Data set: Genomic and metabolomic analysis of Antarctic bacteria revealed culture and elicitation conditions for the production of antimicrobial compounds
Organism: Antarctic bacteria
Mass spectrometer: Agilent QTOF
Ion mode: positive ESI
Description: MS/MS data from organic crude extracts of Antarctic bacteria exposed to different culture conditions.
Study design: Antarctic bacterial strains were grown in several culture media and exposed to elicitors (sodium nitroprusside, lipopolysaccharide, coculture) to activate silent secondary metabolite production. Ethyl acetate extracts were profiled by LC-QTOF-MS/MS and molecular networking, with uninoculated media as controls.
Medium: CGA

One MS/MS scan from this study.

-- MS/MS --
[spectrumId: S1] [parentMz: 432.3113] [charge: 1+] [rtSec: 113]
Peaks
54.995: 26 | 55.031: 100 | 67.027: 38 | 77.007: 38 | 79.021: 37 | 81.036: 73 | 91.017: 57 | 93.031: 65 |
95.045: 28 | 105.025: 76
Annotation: Best ion formula, uncertain: C26H42NO4+. A better scan would help confirm this. Some main peaks are unassigned, so the spectrum may be mixed.
